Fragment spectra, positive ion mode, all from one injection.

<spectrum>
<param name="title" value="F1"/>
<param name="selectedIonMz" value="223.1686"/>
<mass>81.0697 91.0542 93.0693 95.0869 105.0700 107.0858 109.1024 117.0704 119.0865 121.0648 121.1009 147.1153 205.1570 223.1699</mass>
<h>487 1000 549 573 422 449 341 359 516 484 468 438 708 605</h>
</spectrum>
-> The ion is C14H23O2+. Observed at 8.0 min.

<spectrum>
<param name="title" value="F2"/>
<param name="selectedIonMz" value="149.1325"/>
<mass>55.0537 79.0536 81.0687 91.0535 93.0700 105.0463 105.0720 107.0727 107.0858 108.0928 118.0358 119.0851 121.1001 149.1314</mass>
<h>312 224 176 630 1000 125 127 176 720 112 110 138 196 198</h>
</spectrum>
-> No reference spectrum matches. No formula scored well. Losses from the precursor: C3H6 to 107.0858, C4H8 to 93.0700. Small ions: 119.0851 C9H11+, 107.0858 C8H11+, 93.0700 C7H9+, 79.0536 C6H7+, 55.0537 C4H7+. Observed at 10.1 min.

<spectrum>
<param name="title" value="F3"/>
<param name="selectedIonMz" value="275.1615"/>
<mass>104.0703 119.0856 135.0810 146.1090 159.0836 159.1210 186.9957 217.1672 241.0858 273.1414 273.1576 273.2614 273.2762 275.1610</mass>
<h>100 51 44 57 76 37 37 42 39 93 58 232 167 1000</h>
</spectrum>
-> Best ion formula, uncertain: C15H24NaO3+. Another ion of the same compound would help confirm this. Observed at 8.6 min.

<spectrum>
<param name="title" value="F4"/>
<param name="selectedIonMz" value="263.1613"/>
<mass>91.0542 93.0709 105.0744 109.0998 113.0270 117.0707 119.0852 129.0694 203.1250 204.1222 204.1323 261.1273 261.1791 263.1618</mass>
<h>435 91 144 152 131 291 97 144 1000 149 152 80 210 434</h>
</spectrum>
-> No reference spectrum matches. No formula scored well. Observed at 8.4 min.

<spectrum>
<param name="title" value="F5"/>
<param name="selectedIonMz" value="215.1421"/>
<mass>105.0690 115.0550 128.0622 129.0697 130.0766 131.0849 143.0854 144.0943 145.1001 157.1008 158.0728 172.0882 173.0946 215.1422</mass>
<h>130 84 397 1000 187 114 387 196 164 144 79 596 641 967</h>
<ion>"C8H9+" "C9H7+" "C10H8+•" "C10H9+ loss of C5H10O" "C10H10+•" "C10H11+ loss of C5H8O" "C11H11+ loss of C4H8O" "" "C11H13+ loss of C4H6O" "C12H13+ loss of C3H6O" "" "C12H12O+•" "" "C15H19O+ (precursor)"</ion>
</spectrum>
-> Likely formula C15H18O ([M+H]+, ion C15H19O+). Observed at 9.6 min.

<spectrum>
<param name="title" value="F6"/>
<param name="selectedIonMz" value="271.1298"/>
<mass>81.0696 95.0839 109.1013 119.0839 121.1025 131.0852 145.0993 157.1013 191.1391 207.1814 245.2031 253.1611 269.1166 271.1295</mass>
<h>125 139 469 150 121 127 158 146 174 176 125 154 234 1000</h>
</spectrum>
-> Best ion formula, uncertain: C15H20NaO3+. Observed at 8.4 min.

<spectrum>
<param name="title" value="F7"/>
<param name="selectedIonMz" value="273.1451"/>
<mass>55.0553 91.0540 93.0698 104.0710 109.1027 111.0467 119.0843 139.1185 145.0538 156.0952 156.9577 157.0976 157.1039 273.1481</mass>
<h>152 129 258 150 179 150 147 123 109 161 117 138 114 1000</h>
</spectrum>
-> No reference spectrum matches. No formula scored well. Small ions: 104.0710 C4H10NO2+, 93.0698 C7H9+, 91.0540 C7H7+. Often a marker: 91.0540 (benzyl or tropylium); isomers are possible. Observed at 8.5 min.

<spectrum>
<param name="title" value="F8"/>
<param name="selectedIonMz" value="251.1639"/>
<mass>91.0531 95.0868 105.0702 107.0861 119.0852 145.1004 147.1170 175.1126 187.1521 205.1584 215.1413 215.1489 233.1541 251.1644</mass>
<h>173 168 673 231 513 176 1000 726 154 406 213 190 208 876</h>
<ion>"" "" "C8H9+" "C8H11+" "C9H11+" "C11H13+" "C11H15+" "" "" "C14H21O+ loss of CH2O2" "" "" "C15H21O2+ loss of H2O" "C15H23O3+ (precursor)"</ion>
</spectrum>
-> Likely formula C15H22O3 ([M+H]+, ion C15H23O3+). Observed at 8.3 min.

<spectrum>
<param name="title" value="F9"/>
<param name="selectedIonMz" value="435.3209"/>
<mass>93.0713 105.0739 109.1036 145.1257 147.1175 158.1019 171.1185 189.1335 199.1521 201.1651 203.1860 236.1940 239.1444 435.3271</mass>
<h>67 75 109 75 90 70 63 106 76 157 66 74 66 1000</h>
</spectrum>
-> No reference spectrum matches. No formula scored well. Observed at 11.6 min.

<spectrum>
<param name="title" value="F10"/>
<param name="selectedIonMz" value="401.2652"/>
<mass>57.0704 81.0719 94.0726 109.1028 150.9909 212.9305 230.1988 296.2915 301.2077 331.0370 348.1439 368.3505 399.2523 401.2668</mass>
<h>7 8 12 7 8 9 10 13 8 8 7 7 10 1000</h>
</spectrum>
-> The ion is C23H38NaO4+. Another ion of the same compound would help confirm this. Observed at 9.6 min.

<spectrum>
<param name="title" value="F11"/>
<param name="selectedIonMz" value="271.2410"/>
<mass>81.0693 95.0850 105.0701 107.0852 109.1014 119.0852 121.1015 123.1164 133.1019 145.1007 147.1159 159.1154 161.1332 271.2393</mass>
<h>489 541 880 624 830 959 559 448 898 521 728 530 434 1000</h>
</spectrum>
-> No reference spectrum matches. No formula scored well. Small ions: 145.1007 C11H13+, 123.1164 C9H15+, 121.1015 C9H13+, 119.0852 C9H11+, 109.1014 C8H13+, 107.0852 C8H11+, 105.0701 C8H9+, 95.0850 C7H11+, 81.0693 C6H9+. Observed at 9.2 min.

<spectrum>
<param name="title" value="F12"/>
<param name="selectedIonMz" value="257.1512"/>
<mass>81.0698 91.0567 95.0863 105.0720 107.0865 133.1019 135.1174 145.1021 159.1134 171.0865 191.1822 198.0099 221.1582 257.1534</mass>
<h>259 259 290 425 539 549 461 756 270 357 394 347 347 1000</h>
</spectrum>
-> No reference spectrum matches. No formula scored well. Small ions: 81.0698 C6H9+. Observed at 8.7 min.

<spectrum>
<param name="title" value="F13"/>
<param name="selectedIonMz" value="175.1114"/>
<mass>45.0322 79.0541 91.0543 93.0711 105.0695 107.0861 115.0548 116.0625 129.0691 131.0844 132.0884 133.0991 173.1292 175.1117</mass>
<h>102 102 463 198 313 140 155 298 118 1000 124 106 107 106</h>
<ion>"" "C6H7+ loss of C6H8O" "C7H7+ loss of C5H8O" "" "C8H9+ loss of C4H6O" "C8H11+ loss of C4H4O" "C9H7+ loss of C3H8O" "C9H8+•" "C10H9+ loss of C2H6O" "C10H11+ loss of C2H4O" "" "" "" "C12H15O+ (precursor)"</ion>
</spectrum>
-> Best ion formula, uncertain: C12H15O+. Observed at 8.1 min.

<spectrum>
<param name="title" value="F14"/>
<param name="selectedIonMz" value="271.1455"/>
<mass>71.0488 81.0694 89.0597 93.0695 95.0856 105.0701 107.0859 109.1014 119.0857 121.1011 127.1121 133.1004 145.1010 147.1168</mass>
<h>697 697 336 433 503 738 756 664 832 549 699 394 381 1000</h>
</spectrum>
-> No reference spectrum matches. No formula scored well. Small ions: 147.1168 C11H15+, 145.1010 C11H13+, 127.1121 C8H15O+, 121.1011 C9H13+, 119.0857 C9H11+, 109.1014 C8H13+, 107.0859 C8H11+, 105.0701 C8H9+, 95.0856 C7H11+, 93.0695 C7H9+, 89.0597 C4H9O2+, 81.0694 C6H9+, 71.0488 C4H7O+. Often a marker: 89.0597 (polyethylene glycol unit); isomers are possible. Observed at 9.4 min.

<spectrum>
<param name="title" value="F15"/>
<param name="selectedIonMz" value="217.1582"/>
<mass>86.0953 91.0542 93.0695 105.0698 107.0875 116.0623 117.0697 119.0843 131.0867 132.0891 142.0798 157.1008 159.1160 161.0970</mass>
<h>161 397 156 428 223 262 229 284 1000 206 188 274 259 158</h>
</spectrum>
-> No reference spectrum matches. No formula scored well. Losses from the precursor: C4H8 to 161.0970. Small ions: 157.1008 C12H13+, 117.0697 C9H9+, 105.0698 C8H9+, 93.0695 C7H9+, 91.0542 C7H7+. Often a marker: 91.0542 (benzyl or tropylium); isomers are possible. Observed at 8.1 min.

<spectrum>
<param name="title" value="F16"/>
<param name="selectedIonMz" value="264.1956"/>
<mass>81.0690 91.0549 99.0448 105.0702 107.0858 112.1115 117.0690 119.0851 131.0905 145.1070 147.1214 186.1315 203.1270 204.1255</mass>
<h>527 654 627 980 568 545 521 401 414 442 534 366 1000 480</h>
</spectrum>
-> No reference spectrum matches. No formula scored well. Small ions: 119.0851 C9H11+, 112.1115 C7H14N+, 107.0858 C8H11+, 105.0702 C8H9+. Observed at 8.2 min.

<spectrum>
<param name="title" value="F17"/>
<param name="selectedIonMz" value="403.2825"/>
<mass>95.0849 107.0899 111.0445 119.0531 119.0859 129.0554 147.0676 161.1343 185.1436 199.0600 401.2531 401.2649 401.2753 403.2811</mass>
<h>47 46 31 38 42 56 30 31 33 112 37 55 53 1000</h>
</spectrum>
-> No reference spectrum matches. No formula scored well. Small ions: 119.0859 C9H11+, 111.0445 C6H7O2+, 95.0849 C7H11+. Observed at 9.9 min.

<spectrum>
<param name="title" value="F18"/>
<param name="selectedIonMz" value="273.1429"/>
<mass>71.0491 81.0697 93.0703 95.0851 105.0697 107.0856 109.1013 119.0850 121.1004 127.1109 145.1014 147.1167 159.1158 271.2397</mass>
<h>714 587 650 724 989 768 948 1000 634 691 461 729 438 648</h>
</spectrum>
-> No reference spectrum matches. Tentative formulas, best first: C12H21N2O5+ (score 0.10, explains 64%). Small ions: 147.1167 C11H15+, 145.1014 C11H13+, 119.0850 C9H11+, 109.1013 C8H13+, 107.0856 C8H11+, 105.0697 C8H9+, 95.0851 C7H11+, 93.0703 C7H9+, 81.0697 C6H9+, 71.0491 C4H7O+. Observed at 9.4 min.

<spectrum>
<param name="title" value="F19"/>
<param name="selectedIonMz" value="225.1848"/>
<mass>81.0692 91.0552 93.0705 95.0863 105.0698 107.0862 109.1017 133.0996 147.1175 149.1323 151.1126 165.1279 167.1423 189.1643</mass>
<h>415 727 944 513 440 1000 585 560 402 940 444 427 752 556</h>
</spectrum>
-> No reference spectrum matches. No formula scored well. Losses from the precursor: 2 H2O to 189.1643. Small ions: 149.1323 C11H17+. Observed at 8.9 min.

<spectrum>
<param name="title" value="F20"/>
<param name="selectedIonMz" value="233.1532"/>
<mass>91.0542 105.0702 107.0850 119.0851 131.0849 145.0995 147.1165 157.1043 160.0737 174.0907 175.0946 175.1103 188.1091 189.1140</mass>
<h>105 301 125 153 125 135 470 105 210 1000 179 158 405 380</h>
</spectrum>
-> The ion is C15H21O2+. Observed at 9.2 min.

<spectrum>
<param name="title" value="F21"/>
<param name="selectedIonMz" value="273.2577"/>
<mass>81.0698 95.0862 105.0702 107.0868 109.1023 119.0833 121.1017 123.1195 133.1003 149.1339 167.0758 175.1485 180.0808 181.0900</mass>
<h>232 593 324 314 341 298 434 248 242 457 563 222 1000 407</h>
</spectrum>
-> Best ion formula, uncertain: C20H33+. Observed at 11.4 min.

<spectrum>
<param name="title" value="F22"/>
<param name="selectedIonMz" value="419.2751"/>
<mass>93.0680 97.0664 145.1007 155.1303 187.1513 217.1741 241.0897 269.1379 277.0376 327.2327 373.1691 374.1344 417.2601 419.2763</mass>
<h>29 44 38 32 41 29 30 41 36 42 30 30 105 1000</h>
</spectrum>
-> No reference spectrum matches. No formula scored well. Small ions: 145.1007 C11H13+. Observed at 8.7 min.

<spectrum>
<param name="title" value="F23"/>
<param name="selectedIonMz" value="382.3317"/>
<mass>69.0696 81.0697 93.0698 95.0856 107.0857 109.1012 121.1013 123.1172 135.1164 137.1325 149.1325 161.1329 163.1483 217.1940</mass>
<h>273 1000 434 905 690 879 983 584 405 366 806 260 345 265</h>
<ion>"C5H9+" "C6H9+" "C7H9+" "C7H11+" "C8H11+" "C8H13+" "C9H13+" "C9H15+" "C10H15+" "C10H17+" "C11H17+" "C12H17+" "C12H19+" ""</ion>
</spectrum>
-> Best ion formula, uncertain: C23H44NO3+. Observed at 10.4 min.

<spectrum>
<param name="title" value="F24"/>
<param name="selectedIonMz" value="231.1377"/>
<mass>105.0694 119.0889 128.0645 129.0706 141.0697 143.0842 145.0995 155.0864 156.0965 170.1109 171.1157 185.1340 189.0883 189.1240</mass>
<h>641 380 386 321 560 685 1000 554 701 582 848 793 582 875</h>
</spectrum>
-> The ion is C15H19O2+. Much of the strong signal is not assigned to this ion. Observed at 8.4 min.

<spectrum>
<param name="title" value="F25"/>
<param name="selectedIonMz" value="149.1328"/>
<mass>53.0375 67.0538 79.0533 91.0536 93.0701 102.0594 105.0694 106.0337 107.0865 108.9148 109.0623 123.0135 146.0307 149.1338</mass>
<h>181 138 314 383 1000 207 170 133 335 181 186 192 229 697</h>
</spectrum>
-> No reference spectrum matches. No formula scored well. Losses from the precursor: C3H6 to 107.0865, C4H8 to 93.0701. Small ions: 105.0694 C8H9+, 93.0701 C7H9+, 91.0536 C7H7+, 67.0538 C5H7+. Often a marker: 91.0536 (benzyl or tropylium); isomers are possible. Observed at 10.7 min.

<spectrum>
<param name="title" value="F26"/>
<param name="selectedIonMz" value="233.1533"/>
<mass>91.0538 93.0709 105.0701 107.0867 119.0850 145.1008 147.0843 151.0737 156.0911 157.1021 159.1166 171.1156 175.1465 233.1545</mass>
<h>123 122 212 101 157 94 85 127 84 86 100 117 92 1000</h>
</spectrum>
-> The ion is C15H21O2+. Observed at 8.8 min.

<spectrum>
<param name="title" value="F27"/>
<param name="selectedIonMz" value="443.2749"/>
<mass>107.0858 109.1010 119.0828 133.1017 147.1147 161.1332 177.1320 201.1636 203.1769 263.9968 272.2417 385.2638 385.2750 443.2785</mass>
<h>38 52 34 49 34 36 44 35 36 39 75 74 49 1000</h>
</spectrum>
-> Best ion formula, uncertain: C25H40NaO5+. Observed at 10.2 min.

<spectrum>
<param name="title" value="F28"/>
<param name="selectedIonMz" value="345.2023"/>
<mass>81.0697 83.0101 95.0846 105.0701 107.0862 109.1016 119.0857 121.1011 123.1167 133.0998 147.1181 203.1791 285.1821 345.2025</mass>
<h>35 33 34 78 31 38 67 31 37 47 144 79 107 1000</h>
<ion>"C6H9+" "C2H4NaO2+" "C7H11+" "C8H9+" "C8H11+" "C8H13+" "C9H11+" "C9H13+" "C9H15+" "" "" "C15H23+" "C17H26NaO2+ loss of C2H4O2" "C19H30NaO4+ (precursor)"</ion>
</spectrum>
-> Likely formula C19H30O4 ([M+Na]+, ion C19H30NaO4+). Observed at 10.2 min.

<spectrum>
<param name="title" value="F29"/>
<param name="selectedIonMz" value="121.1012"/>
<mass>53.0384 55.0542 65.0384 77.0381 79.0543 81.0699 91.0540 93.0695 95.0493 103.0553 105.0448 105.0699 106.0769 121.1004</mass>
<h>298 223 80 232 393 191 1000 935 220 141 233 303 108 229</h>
<ion>"C4H5+ loss of C5H8" "C4H7+ loss of C5H6" "C5H5+ loss of C4H8" "C6H5+ loss of C3H8" "C6H7+ loss of C3H6" "C6H9+ loss of C3H4" "C7H7+ loss of C2H6" "C7H9+ loss of C2H4" "" "" "" "C8H9+ loss of CH4" "C8H10+•" "C9H13+ (precursor)"</ion>
</spectrum>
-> Best ion formula, uncertain: C9H13+. Observed at 10.1 min.

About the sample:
Organism or sample type: Dictyotales
Mass spectrometer: UHPLC-ESI-MS qTof
Preparation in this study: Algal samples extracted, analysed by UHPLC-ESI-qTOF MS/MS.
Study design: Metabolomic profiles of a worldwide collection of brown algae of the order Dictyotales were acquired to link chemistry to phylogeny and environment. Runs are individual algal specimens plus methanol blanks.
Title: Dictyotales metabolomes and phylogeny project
